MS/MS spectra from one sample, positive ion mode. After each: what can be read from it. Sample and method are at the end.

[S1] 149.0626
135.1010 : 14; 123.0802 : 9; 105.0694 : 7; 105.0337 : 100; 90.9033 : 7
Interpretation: Unassigned. Elutes at 2.0 min.

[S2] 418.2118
418.2165 : 47 precursor; 393.1102 : 22; 383.1477 : 9; 377.1461 : 12; 295.1428 : 13; 294.1368 : 100 C18H18N2O2+•; 255.1743 : 9 C18H23O+; 255.0492 : 13;
249.1360 : 16 C14H19NO3+•; 235.1186 : 18 C13H17NO3+•; 232.1093 : 10 C14H16O3+•; 231.0951 : 8; 210.0492 : 8; 198.0855 : 8; 184.1381 : 10; 160.1346 : 11;
125.0674 : 9; 121.1044 : 8
Interpretation: Tentative composition C25H28N3O3+. Elutes at 3.3 min.

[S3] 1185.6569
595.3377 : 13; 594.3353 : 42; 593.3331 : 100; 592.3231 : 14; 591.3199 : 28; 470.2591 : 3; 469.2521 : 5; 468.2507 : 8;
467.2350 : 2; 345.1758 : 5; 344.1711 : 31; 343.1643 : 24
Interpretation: The ion is C66H89N8O12+. This ion alone may not settle the call. Much of the strong signal is not assigned to this ion. Elutes at 3.5 min.

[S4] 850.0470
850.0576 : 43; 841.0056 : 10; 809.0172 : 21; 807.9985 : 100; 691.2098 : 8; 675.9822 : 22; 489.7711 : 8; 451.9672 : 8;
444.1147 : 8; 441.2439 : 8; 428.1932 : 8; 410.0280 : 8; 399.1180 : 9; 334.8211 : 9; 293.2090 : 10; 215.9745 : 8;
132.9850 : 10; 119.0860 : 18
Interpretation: Losses from the precursor: C3H6 to 807.9985. Low-mass fragments fit 119.0860 C9H11+. Elutes at 5.0 min.

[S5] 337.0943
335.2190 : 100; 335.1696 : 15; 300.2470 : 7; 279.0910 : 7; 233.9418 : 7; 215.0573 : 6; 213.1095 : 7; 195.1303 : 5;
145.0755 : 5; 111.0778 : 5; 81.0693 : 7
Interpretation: Low-mass fragments fit 145.0755 C9H9N2+, 81.0693 C6H9+. Elutes at 5.2 min.

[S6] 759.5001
757.3593 : 13; 740.4218 : 9; 713.9554 : 10; 674.6743 : 10; 636.5969 : 10; 533.2308 : 11; 480.8947 : 10; 449.0883 : 11;
421.2077 : 10 C19H33O10+; 419.6811 : 12; 393.2655 : 32; 392.2514 : 42; 391.2480 : 100 C23H35O5+; 369.1761 : 9 C15H29O10+; 366.2799 : 11; 259.1135 : 13 C10H20NaO6+;
170.0946 : 13; 102.0602 : 11
Interpretation: Tentative composition C42H72NaO10+. Elutes at 5.6 min.

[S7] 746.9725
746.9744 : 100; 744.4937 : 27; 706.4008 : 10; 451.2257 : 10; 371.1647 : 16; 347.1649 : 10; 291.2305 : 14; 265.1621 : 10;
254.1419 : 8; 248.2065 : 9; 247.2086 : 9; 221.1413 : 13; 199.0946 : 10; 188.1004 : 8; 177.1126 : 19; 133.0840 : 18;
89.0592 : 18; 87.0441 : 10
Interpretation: Low-mass fragments fit 89.0592 C4H9O2+, 87.0441 C4H7O2+. Often a marker: 89.0592 (polyethylene glycol unit); isomers are possible. Elutes at 6.1 min.

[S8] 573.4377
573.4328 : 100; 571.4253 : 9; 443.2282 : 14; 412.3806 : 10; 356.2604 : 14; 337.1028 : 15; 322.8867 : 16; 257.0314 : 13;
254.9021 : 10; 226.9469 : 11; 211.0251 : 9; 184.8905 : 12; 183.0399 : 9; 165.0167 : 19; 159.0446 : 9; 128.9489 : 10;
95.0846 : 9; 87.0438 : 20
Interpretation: Tentative composition C32H61O8+. This scan alone may not settle the call. Elutes at 7.9 min.

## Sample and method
Organism or sample type: Homo sapiens
Acquired on: maXis
Study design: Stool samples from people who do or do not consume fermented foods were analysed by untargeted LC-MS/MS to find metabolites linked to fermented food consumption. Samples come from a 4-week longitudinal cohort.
Material: feces
Study: Danone fermentation study
MassIVE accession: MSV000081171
